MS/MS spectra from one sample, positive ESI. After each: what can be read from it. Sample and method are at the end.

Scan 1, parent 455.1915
308.142 : 9 (C18H18N3O2+); 296.101 : 22 (C16H14N3O3+); 281.144 : 26; 280.144 : 100 (C17H18N3O+); 256.240 : 11; 213.065 : 35 (C12H9N2O2+); 195.058 : 18; 185.070 : 22 (C11H9N2O+); 168.065 : 9; 167.061 : 19 (C11H7N2+)
Tentative composition C23H27N4O6+. Estimated probability 0.53. Retention 5.4 min.

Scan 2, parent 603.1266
603.127 : 100 (C27H28N6NaO3S3+ precursor); 575.130 : 1 (C26H28N6NaO2S3+ loss of CO); 512.072 : 1; 462.047 : 1; 414.057 : 1; 412.030 : 1; 386.026 : 1; 385.021 : 1; 371.999 : 1; 300.976 : 2
Tentatively Bathiapeptide A2, CCC(C)C1NC(=O)C(Cc2ccccc2)NC(=O)c2csc(n2)-c2csc(n2)-c2csc(n2)C(C)NC1=O or a related isomer (C27H28N6O3S3, [M+Na]+). Likely class: Carboxylic acids and derivatives. Another ion of the same compound would help confirm this. Estimated probability 0.51. Retention 5.4 min.

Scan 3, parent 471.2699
301.263 : 12; 300.262 : 17; 299.256 : 100 (C18H35O3+); 270.176 : 12; 198.147 : 13; 188.100 : 27; 186.155 : 15; 170.152 : 11; 109.098 : 18; 86.099 : 11
A weak lead: LPG 15:0, C21H43O9P, [M+H]+. A better scan would help confirm this. Estimated probability 0.69. Retention 6.1 min.

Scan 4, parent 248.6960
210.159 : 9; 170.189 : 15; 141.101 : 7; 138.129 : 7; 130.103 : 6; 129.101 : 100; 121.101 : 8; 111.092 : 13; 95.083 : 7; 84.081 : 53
No formula scored well. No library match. Retention 5.3 min.

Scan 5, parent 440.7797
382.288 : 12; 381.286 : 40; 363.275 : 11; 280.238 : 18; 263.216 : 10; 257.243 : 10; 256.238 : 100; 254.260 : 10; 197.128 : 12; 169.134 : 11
No formula scored well. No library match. Retention 4.7 min.

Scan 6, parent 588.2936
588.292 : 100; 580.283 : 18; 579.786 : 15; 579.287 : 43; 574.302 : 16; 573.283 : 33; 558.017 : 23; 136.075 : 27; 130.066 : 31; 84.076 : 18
No formula scored well. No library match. Retention 5.9 min.

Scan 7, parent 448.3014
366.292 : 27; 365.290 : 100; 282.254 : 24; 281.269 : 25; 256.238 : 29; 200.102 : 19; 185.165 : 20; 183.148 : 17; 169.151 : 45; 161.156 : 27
Small ions: 161.156 C9H21O2+. No formula scored well. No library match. Retention 5.1 min.

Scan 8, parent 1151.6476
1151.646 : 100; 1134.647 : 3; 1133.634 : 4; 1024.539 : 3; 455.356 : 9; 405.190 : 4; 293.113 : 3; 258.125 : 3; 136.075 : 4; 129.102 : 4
Losses from the precursor: H2O to 1133.634. No formula scored well. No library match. Retention 6.0 min.

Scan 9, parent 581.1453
468.060 : 10 (C21H18N5O2S3+); 442.067 : 10; 441.069 : 17; 440.066 : 68 (C20H18N5OS3+); 425.038 : 13; 424.043 : 21; 423.040 : 100; 397.024 : 4; 339.004 : 6; 321.977 : 5
Tentatively Bathiapeptide A2, CCC(C)C1NC(=O)C(Cc2ccccc2)NC(=O)c2csc(n2)-c2csc(n2)-c2csc(n2)C(C)NC1=O or a related isomer (C27H28N6O3S3, [M+H]+). Likely class: Carboxylic acids and derivatives. Estimated probability 0.51. Retention 5.4 min.
Chance of each structure for C27H28N6O3S3 [M+H]+: Bathiapeptide A2, CCC(C)C1NC(=O)C(Cc2ccccc2)NC(=O)c2csc(n2)-c2csc(n2)-c2csc(n2)C(C)NC1=O (31%); none of these (69%)

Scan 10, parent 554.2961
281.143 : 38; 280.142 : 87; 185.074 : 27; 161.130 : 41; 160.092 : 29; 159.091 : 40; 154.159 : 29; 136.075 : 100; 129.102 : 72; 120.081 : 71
Small ions: 154.159 C10H20N+. No formula scored well. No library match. Retention 5.3 min.

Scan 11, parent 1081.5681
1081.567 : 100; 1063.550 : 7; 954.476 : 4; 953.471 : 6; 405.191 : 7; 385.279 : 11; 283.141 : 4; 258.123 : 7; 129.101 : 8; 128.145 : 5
Losses from the precursor: H2O to 1063.550. No formula scored well. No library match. Retention 5.1 min.

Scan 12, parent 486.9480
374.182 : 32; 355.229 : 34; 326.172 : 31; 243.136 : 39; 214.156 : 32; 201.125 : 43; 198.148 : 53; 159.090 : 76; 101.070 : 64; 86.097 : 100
Small ions: 101.070 C4H9N2O+, 86.097 C5H12N+. No formula scored well. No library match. Retention 6.9 min.

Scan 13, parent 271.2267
211.141 : 18; 137.132 : 15 (C10H17+); 123.116 : 17 (C9H15+); 109.101 : 98 (C8H13+); 99.080 : 20 (C6H11O+); 96.092 : 30; 95.086 : 100 (C7H11+); 93.075 : 15; 81.072 : 26; 79.054 : 14 (C6H7+)
Tentative composition C16H31O3+. Estimated probability 0.89. Retention 6.3 min.

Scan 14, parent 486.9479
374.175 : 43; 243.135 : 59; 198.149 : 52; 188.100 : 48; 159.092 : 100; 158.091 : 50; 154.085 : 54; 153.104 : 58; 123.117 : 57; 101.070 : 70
Small ions: 101.070 C4H9N2O+. No formula scored well. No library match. Retention 5.8 min.

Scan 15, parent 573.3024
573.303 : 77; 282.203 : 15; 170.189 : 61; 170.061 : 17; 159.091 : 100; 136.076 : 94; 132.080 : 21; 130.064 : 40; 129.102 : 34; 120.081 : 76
Small ions: 170.189 C11H24N+. No formula scored well. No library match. Retention 5.6 min.

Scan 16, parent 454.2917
454.288 : 4 (C21H45NO7P+ precursor); 301.267 : 4; 300.261 : 34; 299.258 : 100 (C18H35O3+); 283.280 : 7; 282.280 : 23 (C18H36NO+); 130.064 : 4; 109.097 : 5; 95.087 : 6 (C7H11+); 85.103 : 4
Ion C21H45NO7P+, likely [M+H]+ of C21H44NO7P; structure open. A better scan would help confirm this. Estimated probability 0.74. Retention 6.2 min.

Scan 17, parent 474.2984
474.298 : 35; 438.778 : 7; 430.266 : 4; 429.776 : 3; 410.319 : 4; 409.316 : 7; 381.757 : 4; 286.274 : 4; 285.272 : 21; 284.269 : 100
Ranked ion formulas (unconfirmed): C24H45NO6P+ (score 0.18, explains 65%). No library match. Retention 5.1 min.

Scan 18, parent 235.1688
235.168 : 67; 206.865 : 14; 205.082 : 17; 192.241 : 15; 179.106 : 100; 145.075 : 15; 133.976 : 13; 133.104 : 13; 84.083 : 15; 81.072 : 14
Losses from the precursor: C4H8 to 179.106. Small ions: 84.083 C5H10N+, 81.072 C6H9+. No formula scored well. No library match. Retention 6.7 min.

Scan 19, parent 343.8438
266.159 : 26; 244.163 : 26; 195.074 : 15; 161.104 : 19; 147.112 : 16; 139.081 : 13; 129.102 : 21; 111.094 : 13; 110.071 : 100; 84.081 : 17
Small ions: 84.081 C5H10N+. No formula scored well. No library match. Retention 5.0 min.

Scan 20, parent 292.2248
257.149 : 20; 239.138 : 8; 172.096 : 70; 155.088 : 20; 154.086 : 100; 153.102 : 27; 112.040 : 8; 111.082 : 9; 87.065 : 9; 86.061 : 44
Small ions: 112.040 C5H6NO2+, 86.061 C4H8NO+. Ranked ion formulas (unconfirmed): C13H30N3O4+ (score 0.11, explains 43%). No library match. Retention 6.3 min.

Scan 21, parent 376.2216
263.137 : 59 (C14H19N2O3+); 231.150 : 30 (C14H19N2O+); 217.134 : 28 (C13H17N2O+); 183.148 : 11 (C10H19N2O+); 175.131 : 14; 174.128 : 100 (C12H16N+); 145.100 : 15 (C11H13+); 118.065 : 36 (C8H8N+); 106.065 : 28 (C7H8N+); 91.054 : 16 (C7H7+)
Tentative composition C20H30N3O4+. Likely class: Carboxylic acids and derivatives. A better scan would help confirm this. Estimated probability 0.86. Retention 4.2 min.

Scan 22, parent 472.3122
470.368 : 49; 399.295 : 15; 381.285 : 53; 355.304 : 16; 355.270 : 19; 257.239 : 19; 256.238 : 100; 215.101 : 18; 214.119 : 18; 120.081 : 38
No formula scored well. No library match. Retention 4.7 min.

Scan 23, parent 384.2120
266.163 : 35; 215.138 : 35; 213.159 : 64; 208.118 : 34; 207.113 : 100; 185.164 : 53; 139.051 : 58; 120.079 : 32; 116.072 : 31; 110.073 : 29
Small ions: 116.072 C5H10NO2+. Ranked ion formulas (unconfirmed): C18H30N3O6+ (score 0.11, explains 100%). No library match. Retention 4.2 min.

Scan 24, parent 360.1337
314.128 : 49 (C20H16N3O+ loss of CH2O2); 223.076 : 11 (C15H11O2+); 213.065 : 44 (C12H9N2O2+); 196.057 : 9; 195.056 : 16 (C12H7N2O+ (piece *C(=O)c1nccc2c1[nH]c1ccccc12)); 186.073 : 14; 185.071 : 100 (C11H9N2O+); 168.064 : 12; 167.060 : 88 (C11H7N2+ (piece *c1nccc2c1[nH]c1ccccc12)); 140.053 : 9
Likely O=C(NC(Cc1ccccc1)C(=O)O)c1nccc2c1[nH]c1ccccc12 (C21H17N3O3, [M+H]+). Likely class: Carboxylic acids and derivatives. Estimated probability 0.72. Retention 6.0 min.
Chance of each structure for C21H17N3O3 [M+H]+: O=C(NC(Cc1ccccc1)C(=O)O)c1nccc2c1[nH]c1ccccc12 (72%); O=C(NC(Cc1ccccc1)C(=O)O)c1cc2c(cn1)[nH]c1ccccc12 (6%); none of these (22%)

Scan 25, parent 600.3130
372.166 : 11; 326.206 : 17; 275.114 : 48; 248.121 : 13; 247.118 : 100; 245.140 : 23; 229.155 : 16 (C11H21N2O3+); 211.144 : 38 (C11H19N2O2+); 183.149 : 52 (C10H19N2O+); 116.070 : 10 (C5H10NO2+)
Tentative composition C29H42N7O7+. Estimated probability 0.62. Retention 4.4 min.

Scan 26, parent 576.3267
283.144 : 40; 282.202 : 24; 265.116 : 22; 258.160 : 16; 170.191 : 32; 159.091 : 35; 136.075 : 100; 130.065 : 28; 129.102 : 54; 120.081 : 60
Small ions: 170.191 C11H24N+. No formula scored well. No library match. Retention 5.8 min.

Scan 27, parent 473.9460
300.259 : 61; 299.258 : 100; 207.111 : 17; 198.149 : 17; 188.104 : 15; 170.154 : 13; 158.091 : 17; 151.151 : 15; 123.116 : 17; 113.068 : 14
No formula scored well. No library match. Retention 6.1 min.

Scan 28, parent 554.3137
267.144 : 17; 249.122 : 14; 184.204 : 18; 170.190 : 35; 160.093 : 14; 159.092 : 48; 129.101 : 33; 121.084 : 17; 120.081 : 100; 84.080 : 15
Small ions: 170.190 C11H24N+, 84.080 C5H10N+. No formula scored well. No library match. Retention 5.9 min.

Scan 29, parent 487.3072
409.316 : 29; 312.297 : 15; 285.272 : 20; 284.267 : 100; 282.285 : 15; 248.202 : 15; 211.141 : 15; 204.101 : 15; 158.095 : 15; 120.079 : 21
No formula scored well. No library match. Retention 5.4 min.

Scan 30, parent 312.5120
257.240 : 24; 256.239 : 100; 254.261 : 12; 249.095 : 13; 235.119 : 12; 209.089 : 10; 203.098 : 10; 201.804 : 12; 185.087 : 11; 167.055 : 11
No formula scored well. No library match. Retention 4.8 min.

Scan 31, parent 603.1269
603.126 : 100 (C27H28N6NaO3S3+ precursor); 575.133 : 2 (C26H28N6NaO2S3+ loss of CO); 512.068 : 2; 462.045 : 2; 414.061 : 1; 412.031 : 1; 385.020 : 2; 371.998 : 3; 327.988 : 1; 300.980 : 2
Tentatively Bathiapeptide A2, CCC(C)C1NC(=O)C(Cc2ccccc2)NC(=O)c2csc(n2)-c2csc(n2)-c2csc(n2)C(C)NC1=O or a related isomer (C27H28N6O3S3, [M+Na]+). Likely class: Carboxylic acids and derivatives. Another ion of the same compound would help confirm this. Estimated probability 0.50. Retention 5.5 min.

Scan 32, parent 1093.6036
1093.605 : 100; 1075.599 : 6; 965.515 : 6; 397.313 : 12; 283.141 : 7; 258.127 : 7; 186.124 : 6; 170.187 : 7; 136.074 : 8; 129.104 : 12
Losses from the precursor: H2O to 1075.599. Small ions: 129.104 C6H13N2O+. No formula scored well. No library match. Retention 5.8 min.

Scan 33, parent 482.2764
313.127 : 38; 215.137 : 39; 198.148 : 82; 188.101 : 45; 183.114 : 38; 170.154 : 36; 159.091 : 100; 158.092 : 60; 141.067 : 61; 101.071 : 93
Small ions: 101.071 C4H9N2O+. No formula scored well. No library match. Retention 5.5 min.

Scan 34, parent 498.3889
498.388 : 22 (C27H52N3O5+ precursor); 257.149 : 22 (C12H21N2O4+); 256.165 : 33 (C12H22N3O3+); 189.123 : 36 (C8H17N2O3+); 173.099 : 15; 172.096 : 100 (C8H14NO3+); 171.112 : 12 (C8H15N2O2+); 154.087 : 35 (C8H12NO2+); 153.101 : 25 (C8H13N2O+); 86.060 : 17 (C4H8NO+)
Ion C27H52N3O5+, likely [M+H]+ of C27H51N3O5; structure open. Estimated probability 0.71. Retention 6.5 min.

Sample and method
Source given for the study: environmental samples
Instrument: maXis
Preparation in this study: C18 reversed-phase UHPLC on a Bruker maXis Impact, positive polarity LC-MS/MS.
Material: bacterial isolate
Setting: cave
Dataset: Cave Bacteria Metabolic Profiling
